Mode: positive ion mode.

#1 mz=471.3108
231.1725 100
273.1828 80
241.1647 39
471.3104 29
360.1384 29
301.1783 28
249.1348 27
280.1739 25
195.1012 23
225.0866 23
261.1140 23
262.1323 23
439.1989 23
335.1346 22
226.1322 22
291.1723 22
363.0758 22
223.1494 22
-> Tentative composition C29H43O5+. This scan alone may not settle the call. Much of the strong signal is not assigned to this ion. tR 245 s.

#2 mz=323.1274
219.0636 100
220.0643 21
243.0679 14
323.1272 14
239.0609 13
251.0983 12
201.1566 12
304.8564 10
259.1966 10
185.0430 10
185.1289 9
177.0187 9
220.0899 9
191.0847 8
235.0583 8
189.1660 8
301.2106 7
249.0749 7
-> Tentative composition C20H19O4+. tR 309 s.

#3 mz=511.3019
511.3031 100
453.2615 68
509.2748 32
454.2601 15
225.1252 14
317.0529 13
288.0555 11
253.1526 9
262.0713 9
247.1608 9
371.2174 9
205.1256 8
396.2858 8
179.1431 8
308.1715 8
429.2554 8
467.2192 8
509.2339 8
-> Tentative composition C29H44NaO6+. tR 245 s.

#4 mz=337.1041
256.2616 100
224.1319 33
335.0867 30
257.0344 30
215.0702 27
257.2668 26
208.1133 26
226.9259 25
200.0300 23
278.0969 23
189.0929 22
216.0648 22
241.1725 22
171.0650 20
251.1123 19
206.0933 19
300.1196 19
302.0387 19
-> Tentative composition C18H18NaO5+. Much of the strong signal is not assigned to this ion. tR 69 s.

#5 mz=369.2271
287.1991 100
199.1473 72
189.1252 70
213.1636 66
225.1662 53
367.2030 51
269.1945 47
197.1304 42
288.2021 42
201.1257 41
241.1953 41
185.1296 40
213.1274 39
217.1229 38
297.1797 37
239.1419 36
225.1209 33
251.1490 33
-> Ion C20H33O6+, likely [M+H]+ of C20H32O6; structure open. Much of the strong signal is not assigned to this ion. tR 206 s.

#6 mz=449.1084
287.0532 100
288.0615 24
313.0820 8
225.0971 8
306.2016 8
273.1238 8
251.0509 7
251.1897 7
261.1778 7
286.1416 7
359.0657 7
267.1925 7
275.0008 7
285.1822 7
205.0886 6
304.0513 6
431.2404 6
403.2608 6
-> Ion formula C21H21O11+; adduct and structure open. tR 209 s.

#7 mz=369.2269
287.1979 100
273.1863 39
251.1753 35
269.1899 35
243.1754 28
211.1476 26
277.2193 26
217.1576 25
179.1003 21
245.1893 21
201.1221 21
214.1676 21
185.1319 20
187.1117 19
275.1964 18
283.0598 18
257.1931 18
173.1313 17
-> Ion C20H33O6+, likely [M+H]+ of C20H32O6; structure open. tR 255 s.

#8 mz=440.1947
203.1797 100 C15H23+
221.1898 78 C15H25O+
239.2012 63 C15H27O2+
314.2328 39 C17H32NO4+
257.2121 16 C15H29O3+
204.1831 15
315.2323 14
241.2017 10
197.1481 7
360.2309 6
181.0514 6
267.1997 6
196.0584 5
395.1665 5
173.1319 5 C13H17+
291.1761 5
295.0550 5
183.1434 5
-> Tentative composition C18H34NO9S+. tR 266 s.
Chance of each structure for C18H33NO9S [M+H]+: 16-(carboxymethylamino)-16-oxo-2-sulfooxyhexadecanoic acid, O=C(O)CNC(=O)CCCCCCCCCCCCCC(OS(=O)(=O)O)C(=O)O (20%); not listed (80%)

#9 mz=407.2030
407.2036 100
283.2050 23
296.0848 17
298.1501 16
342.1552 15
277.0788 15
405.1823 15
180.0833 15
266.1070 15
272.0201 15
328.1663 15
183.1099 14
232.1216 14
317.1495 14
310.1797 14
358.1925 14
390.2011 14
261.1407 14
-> Tentative composition C20H32NaO7+. This ion alone may not settle the call. Much of the strong signal is not assigned to this ion. tR 226 s.

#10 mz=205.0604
187.0505 100 C10H7N2O2+ (H2O lost)
205.0571 11
177.0737 10
170.0239 5
-> Ion C10H9N2O3+, likely [M+H]+ of C10H8N2O3; structure open. tR 197 s.

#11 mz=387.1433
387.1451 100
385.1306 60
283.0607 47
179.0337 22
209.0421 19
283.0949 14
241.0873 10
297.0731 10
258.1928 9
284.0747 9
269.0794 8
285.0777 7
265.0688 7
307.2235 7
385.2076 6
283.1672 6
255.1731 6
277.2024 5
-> Tentative composition C21H23O7+. tR 268 s.

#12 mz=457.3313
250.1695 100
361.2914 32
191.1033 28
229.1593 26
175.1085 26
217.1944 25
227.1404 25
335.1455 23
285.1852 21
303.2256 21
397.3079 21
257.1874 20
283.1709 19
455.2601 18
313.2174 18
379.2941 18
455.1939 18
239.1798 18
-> Tentative composition C29H45O4+. tR 308 s.

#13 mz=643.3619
313.1786 100 C20H25O3+
331.1895 51 C20H27O4+
185.0963 22 C13H13O+
314.1830 17
203.1068 15 C13H15O2+
267.1743 9 C19H23O+
332.1941 4
285.1442 3
315.1858 2
186.0995 2
333.1996 2
507.7101 2
315.1277 2
480.1336 2
285.1819 2
211.1043 2
304.1265 2
353.1813 2
-> Tentative composition C40H51O7+. This ion alone may not settle the call. tR 292 s.

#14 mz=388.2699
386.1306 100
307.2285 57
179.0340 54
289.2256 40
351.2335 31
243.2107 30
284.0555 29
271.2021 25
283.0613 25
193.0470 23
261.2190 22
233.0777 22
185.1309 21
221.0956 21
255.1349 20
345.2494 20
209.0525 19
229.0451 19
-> Tentative composition C20H38NO6+. This scan alone may not settle the call. tR 268 s.

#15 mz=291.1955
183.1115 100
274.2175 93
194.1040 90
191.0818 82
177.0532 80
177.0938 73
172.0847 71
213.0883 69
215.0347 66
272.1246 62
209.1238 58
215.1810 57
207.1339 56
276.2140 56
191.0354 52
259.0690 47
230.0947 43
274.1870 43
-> Ion formula C18H27O3+; adduct and structure open. This ion alone may not settle the call. Much of the strong signal is not assigned to this ion. tR 255 s.

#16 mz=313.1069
209.0448 100 C10H9O5+
210.0455 11
179.0332 10 C9H7O4+
268.0760 8
240.0777 7
195.0316 6
283.0954 6 C17H15O4+ (CH2O lost)
271.0978 5
231.0837 4
267.1020 4 C17H15O3+ (CH2O2 lost)
225.1107 4
249.0898 4 C17H13O2+ (CH2O2 + H2O lost)
237.1200 4
293.0644 4
209.1108 4
227.1478 4
269.0446 4
211.1170 4
-> Ion C18H17O5+, likely [M+H]+ of C18H16O5; structure open. tR 262 s.

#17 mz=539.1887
479.1668 100 C25H28NaO8+ (C2H4O2 lost)
480.1704 29
331.0834 10
481.1757 4
237.0735 3
537.2766 2
177.1282 2
319.0905 2
215.1044 2
221.0381 2
321.0743 1
240.0660 1
489.3199 1
231.1135 1
357.1705 1
413.2083 1
211.1271 1
388.3187 1
-> Tentative composition C27H32NaO10+. tR 303 s.

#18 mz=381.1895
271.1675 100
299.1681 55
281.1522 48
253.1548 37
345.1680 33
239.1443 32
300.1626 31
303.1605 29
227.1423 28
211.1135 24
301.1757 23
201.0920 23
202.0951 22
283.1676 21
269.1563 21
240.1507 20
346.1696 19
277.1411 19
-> Tentative composition C20H29O7+. This scan alone may not settle the call. tR 241 s.

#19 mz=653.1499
303.0506 100 C15H11O7+
304.0531 14
621.3113 13
339.1225 13 C20H19O5+
345.1715 10
402.6753 10
393.0903 9
225.1301 9
297.1821 9
575.0981 9
456.3546 8
519.1920 8
650.3850 8
651.2258 8
544.2945 8
491.7890 8
578.8248 8
423.3183 7
-> Tentative composition C32H29O15+. tR 274 s.

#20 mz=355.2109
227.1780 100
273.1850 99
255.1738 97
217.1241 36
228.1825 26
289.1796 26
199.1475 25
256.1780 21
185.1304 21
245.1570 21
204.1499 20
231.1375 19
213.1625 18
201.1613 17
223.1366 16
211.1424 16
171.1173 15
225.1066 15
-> Ion C19H31O6+, likely [M+H]+ of C19H30O6; structure open. tR 226 s.

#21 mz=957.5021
455.3527 100 C30H47O3+
473.3612 49 C30H49O4+
454.3450 26 C30H46O3+•
437.3299 22
456.3551 21
356.1933 19
739.8016 19
569.2396 18
453.3298 18
474.3493 17 C33H46O2+•
736.5383 17
325.0561 16 C14H13O9+
442.2988 16
471.3091 16 C29H43O5+
637.2689 16 C28H45O16+
417.2224 15 C31H29O+
469.2995 15 C22H45O10+
435.2518 15 C28H35O4+
-> Ion C48H77O19+, likely [M+H]+ of C48H76O19; structure open. This scan alone may not settle the call. tR 276 s.

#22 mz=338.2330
306.2071 100 C18H28NO3+ (CH4O lost)
288.1964 35 C18H26NO2+ (CH6O2 lost)
307.2103 20
245.1852 13
289.2000 12
227.1786 11 C17H23+
273.1895 11
255.1784 8
204.1399 6
214.1307 5
217.1218 5
243.0954 5
218.0425 5
206.1153 4
257.1179 4
257.0682 4
192.1481 4
336.2516 4
-> Tentative composition C19H32NO4+. tR 256 s.

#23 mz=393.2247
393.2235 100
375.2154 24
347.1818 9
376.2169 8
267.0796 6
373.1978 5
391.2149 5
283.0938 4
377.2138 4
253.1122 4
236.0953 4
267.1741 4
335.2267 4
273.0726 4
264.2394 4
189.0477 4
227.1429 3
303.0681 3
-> Tentative composition C20H34NaO6+. tR 260 s.

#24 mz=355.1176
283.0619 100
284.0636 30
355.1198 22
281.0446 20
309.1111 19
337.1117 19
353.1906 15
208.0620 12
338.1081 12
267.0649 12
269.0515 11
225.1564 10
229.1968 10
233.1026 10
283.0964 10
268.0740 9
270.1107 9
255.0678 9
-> Ion C20H19O6+, likely [M+H]+ of C20H18O6; structure open. tR 297 s.

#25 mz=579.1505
301.0702 100 C16H13O6+
577.3275 16
279.0856 10 C14H15O6+
302.0699 10
419.1136 9 C24H19O7+
545.2614 9
477.2166 9
326.1057 8
499.2626 8
189.0374 8
189.1619 7
249.0750 7 C13H13O5+
201.1340 7
424.2476 7
482.3535 7
576.3895 7
551.0537 7
371.1090 7
-> Tentative composition C30H27O12+. tR 290 s.

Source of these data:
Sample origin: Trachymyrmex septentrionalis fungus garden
MS platform: maXis
Extract: dichloromethane/methanol
Method: C18 reversed phase, ESI, maXis Q-TOF
Material: fungus garden
Data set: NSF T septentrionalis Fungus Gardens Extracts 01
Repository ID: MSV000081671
